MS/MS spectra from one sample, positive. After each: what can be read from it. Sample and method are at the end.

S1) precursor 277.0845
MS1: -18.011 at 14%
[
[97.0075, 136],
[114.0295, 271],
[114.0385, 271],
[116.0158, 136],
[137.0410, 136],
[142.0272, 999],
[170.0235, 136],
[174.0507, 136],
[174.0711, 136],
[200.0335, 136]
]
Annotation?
Formula candidates: C10H17N2O5S+, score 0.14. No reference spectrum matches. RT = 216 s

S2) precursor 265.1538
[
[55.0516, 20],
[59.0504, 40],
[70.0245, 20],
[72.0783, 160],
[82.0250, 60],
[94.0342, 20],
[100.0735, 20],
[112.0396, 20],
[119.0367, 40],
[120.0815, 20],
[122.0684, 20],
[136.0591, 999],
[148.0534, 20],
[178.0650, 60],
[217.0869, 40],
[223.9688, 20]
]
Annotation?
Ion formula probably C14H21N2O3+. A better scan would help confirm this. Some main peaks are unassigned, so the spectrum may be mixed. The spectrum may be mixed. RT = 218 s

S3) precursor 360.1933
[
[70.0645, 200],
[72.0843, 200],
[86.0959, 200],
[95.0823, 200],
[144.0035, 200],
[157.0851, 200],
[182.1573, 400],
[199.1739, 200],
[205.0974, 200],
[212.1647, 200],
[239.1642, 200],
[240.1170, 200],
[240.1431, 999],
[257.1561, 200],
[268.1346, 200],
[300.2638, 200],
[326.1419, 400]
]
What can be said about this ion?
Low-mass fragments fit 86.0959 C5H12N+, 70.0645 C4H8N+. Possible markers: 86.0959 (leucine or isoleucine immonium), 70.0645 (proline immonium). Formula: undetermined. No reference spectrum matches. RT = 218 s

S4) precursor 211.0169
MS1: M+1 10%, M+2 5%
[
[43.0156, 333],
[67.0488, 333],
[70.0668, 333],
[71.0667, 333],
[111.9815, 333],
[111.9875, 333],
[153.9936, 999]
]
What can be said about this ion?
Ion formula C8H7N2O3S+; adduct and structure open. Another ion of the same compound would help confirm this. Some main peaks are unassigned, so the spectrum may be mixed. RT = 205 s

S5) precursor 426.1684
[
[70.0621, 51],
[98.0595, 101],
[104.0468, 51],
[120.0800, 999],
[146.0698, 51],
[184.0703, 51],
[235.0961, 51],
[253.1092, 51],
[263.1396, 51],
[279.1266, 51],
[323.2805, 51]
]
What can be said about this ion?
Likely formula C19H27N3O6S ([M+H]+, ion C19H28N3O6S+). A better scan would help confirm this. The spectrum may be mixed. RT = 218 s.
Annotated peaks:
- 279.1266 C12H23O5S+
- 253.1092 C10H21O5S+
- 235.0961 C13H15O4+
- 184.0703 C7H10N3O3+
- 146.0698 C8H8N3+
- 120.0800 C8H10N+
- 98.0595 C5H8NO+
Candidates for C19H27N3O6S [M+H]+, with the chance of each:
- 0.21 CSCCC(NC(C)=O)C(=O)NC(Cc1ccccc1)C(=O)NC(CO)C(=O)O (in silico)
- 0.79 something else

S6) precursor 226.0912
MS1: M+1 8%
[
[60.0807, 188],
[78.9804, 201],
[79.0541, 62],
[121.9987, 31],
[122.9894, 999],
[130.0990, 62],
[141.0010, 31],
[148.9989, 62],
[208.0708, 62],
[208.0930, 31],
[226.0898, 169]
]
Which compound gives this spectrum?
Low-mass fragments fit 79.0541 C6H7+, 60.0807 C3H10N+. Formula candidates: C11H16NO2S+, score 0.08. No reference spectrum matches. RT = 211 s

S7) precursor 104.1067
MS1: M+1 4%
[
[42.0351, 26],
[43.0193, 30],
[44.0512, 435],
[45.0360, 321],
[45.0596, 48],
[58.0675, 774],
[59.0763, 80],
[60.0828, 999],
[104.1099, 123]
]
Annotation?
Ion formula C5H14NO+; adduct and structure open. A better scan would help confirm this. Some main peaks are unassigned, so the spectrum may be mixed. RT = 209 s

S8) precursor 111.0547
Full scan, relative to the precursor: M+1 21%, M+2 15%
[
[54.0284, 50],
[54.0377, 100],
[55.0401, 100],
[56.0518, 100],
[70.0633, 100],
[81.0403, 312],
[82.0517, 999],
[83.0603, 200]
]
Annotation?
Mass differences fit CO to 83.0603. Low-mass fragments fit 83.0603 C4H7N2+. Formula: undetermined. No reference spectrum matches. RT = 215 s

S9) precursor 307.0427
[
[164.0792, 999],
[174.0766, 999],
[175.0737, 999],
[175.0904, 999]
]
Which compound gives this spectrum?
Ion formula probably C10H12KN4O5+. Another ion of the same compound would help confirm this. RT = 216 s.
Annotated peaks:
- 174.0766 C7H12NO4+

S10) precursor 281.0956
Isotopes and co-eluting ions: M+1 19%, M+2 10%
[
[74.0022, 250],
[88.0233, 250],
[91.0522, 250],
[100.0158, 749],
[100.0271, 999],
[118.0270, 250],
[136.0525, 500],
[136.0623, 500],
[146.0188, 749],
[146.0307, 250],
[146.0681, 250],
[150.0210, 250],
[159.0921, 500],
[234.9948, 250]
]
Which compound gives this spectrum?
Likely formula C13H16N2O3S ([M+H]+, ion C13H17N2O3S+). A better scan would help confirm this. RT = 205 s.
Annotated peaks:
- 159.0921 C10H11N2+
- 150.0210 C4H8NO3S+
Candidates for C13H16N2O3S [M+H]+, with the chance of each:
- 0.35 O=C(Cc1ccccc1)NCC1NC(C(=O)O)CS1
- 0.65 something else

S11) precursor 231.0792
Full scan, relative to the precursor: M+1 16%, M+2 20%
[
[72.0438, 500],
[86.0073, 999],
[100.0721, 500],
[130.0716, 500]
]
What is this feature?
Ion formula probably C9H15N2O3S+. Another ion of the same compound would help confirm this. RT = 218 s

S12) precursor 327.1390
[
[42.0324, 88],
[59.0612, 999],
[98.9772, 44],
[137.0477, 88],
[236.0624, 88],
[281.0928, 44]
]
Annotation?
Low-mass fragments fit 59.0612 C2H7N2+, 42.0324 C2H4N+. Formula: undetermined. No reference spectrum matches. RT = 210 s

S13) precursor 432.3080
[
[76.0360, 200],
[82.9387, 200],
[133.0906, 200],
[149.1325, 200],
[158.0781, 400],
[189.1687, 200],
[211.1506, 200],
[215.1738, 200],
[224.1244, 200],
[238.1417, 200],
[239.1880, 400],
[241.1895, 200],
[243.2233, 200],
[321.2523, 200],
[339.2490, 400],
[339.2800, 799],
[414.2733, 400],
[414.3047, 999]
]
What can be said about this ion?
Ion formula probably C26H42NO4+. A better scan would help confirm this. Some main peaks are unassigned, so the spectrum may be mixed. RT = 216 s

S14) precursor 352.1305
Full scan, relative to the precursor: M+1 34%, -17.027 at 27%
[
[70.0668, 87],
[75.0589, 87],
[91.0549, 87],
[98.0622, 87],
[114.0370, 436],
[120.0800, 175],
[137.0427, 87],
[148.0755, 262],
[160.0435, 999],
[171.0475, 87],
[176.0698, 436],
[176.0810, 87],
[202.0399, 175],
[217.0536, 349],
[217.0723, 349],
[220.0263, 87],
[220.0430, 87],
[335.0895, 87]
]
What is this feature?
Ion formula C16H22N3O4S+; adduct and structure open. A better scan would help confirm this. RT = 216 s.
Annotated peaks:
- 220.0430 C11H10NO2S+
- 217.0536 C9H13O4S+
- 176.0810 C9H10N3O+
- 176.0698 C10H10NO2+
- 171.0475 C8H11O2S+
- 160.0435 C6H10NO2S+
- 148.0755 C9H10NO+
- 120.0800 C8H10N+
- 114.0370 C5H8NS+
- 91.0549 C7H7+
Candidates, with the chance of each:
- 0.21 Penicillin G, CC1(C)SC2C(NC(=O)Cc3ccccc3)C(=O)N2C1C(=O)O as [M+NH4]+
- 0.09 Epicillin, CC1(C)SC2C(NC(=O)C(N)C3=CCC=CC3)C(=O)N2C1C(=O)O as [M+H]+
- 0.04 CC(C)(S)C1C(=O)OC2C(NC(=O)Cc3ccccc3)C(=O)N21 as [M+NH4]+
- 0.66 something else

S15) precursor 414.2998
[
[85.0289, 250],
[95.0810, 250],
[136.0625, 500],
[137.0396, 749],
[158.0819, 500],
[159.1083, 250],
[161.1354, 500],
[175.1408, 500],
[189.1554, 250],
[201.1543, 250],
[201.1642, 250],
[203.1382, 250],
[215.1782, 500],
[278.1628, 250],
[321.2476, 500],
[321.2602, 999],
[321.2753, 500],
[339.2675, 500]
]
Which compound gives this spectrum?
Ion formula C26H40NO3+; adduct and structure open. A better scan would help confirm this. RT = 214 s

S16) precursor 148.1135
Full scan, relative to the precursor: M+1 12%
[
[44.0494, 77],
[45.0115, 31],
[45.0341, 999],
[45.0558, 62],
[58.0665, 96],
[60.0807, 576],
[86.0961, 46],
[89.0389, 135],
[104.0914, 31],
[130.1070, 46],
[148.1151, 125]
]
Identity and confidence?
Low-mass fragments fit 89.0389 C7H5+, 60.0807 C3H10N+, 44.0494 C2H6N+. Formula: undetermined. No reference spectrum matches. RT = 211 s

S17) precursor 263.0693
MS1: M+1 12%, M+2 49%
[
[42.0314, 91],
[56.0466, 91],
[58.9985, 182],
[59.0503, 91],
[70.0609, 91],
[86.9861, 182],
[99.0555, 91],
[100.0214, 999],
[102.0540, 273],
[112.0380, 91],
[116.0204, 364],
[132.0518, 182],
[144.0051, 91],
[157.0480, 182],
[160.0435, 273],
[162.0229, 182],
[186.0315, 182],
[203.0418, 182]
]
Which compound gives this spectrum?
Likely formula C9H14N2O5S ([M+H]+, ion C9H15N2O5S+). A better scan would help confirm this. RT = 207 s.
Annotated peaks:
- 162.0229 C5H8NO3S+
- 160.0435 C6H10NO2S+
- 157.0480 C7H9O4+
- 112.0380 C5H6NO2+
- 102.0540 C4H8NO2+
- 100.0214 C4H6NS+
- 99.0555 C4H7N2O+
- 59.0503 C3H7O+

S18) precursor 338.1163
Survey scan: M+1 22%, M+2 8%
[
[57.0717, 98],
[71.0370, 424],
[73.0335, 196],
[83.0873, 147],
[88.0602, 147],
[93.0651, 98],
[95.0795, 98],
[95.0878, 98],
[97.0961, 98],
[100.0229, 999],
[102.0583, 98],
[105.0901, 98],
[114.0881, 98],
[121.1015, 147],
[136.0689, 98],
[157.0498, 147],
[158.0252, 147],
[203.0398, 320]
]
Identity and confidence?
Low-mass fragments fit 121.1015 C9H13+, 105.0901 C5H13O2+. Formula: undetermined. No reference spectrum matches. RT = 219 s

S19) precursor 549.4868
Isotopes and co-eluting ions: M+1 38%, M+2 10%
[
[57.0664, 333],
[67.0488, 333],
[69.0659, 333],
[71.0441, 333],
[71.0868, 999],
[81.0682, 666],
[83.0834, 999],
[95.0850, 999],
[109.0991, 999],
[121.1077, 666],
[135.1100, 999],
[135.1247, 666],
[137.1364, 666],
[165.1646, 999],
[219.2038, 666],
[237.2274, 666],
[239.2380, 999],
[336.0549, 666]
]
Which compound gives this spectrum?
Ion formula probably C35H65O4+. RT = 204 s

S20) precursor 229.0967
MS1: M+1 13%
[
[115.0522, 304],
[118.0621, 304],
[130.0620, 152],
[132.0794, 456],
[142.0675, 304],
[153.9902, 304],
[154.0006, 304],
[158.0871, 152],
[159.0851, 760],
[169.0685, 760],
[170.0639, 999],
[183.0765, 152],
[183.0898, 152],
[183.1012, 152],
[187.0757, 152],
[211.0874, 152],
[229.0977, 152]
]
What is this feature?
Ion formula probably C13H13N2O2+. Some main peaks are unassigned, so the spectrum may be mixed. RT = 210 s

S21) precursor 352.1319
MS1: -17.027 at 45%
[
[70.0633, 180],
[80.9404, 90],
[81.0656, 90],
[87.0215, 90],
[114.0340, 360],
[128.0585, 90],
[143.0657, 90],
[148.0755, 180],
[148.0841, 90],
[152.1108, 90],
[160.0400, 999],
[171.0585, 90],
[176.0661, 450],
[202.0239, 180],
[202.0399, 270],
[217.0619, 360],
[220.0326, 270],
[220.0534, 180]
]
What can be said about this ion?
Ion formula C16H22N3O4S+; adduct and structure open. RT = 216 s.
Annotated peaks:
- 220.0534 C10H10N3OS+
- 176.0661 C5H10N3O4+
- 171.0585 C7H11N2OS+
- 160.0400 C9H6NO2+
- 148.0755 C9H10NO+
Candidates, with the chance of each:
- 0.30 Penicillin G, CC1(C)SC2C(NC(=O)Cc3ccccc3)C(=O)N2C1C(=O)O as [M+NH4]+
- 0.23 Epicillin, CC1(C)SC2C(NC(=O)C(N)C3=CCC=CC3)C(=O)N2C1C(=O)O as [M+H]+
- 0.47 something else

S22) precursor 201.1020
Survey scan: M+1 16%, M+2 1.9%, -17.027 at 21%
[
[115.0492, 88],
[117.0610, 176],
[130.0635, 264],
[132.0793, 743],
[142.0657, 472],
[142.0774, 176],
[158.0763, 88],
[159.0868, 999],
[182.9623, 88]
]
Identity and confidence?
Ion formula C12H13N2O+; adduct and structure open. RT = 207 s.
Annotated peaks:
- 142.0657 C10H8N+ loss of C2H5NO
- 132.0793 C9H10N+ loss of C3H3NO
- 130.0635 C9H8N+ loss of C3H5NO

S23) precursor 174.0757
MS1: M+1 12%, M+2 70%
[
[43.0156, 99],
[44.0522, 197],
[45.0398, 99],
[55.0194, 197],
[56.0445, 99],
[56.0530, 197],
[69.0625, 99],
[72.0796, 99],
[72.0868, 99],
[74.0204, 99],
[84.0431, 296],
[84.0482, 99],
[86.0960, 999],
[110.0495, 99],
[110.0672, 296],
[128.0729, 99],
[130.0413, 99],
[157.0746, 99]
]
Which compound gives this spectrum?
Ion formula probably C7H12NO4+. The call may need more than this one scan. RT = 215 s.
Annotated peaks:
- 86.0960 C5H12N+ loss of C2O4
- 84.0431 C4H6NO+ loss of C3H6O3
- 72.0796 C4H10N+

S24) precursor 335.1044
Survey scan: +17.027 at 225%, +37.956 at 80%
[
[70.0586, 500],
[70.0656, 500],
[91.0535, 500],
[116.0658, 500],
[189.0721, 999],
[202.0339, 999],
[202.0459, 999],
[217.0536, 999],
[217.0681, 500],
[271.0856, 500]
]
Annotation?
Ion formula probably C16H19N2O4S+. Another ion of the same compound would help confirm this. RT = 216 s.
Annotated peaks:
- 217.0681 C13H13OS+
- 217.0536 C9H13O4S+
- 189.0721 C12H13S+
- 91.0535 C7H7+
- 70.0656 C4H8N+

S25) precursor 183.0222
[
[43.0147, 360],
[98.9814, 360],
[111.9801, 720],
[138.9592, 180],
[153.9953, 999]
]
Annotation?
Likely inorganic or metal-containing ion. A better scan would help confirm this. RT = 205 s

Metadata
Species: Homo sapiens
MS platform: ABI Sciex 6600 TripleTOF
Sample: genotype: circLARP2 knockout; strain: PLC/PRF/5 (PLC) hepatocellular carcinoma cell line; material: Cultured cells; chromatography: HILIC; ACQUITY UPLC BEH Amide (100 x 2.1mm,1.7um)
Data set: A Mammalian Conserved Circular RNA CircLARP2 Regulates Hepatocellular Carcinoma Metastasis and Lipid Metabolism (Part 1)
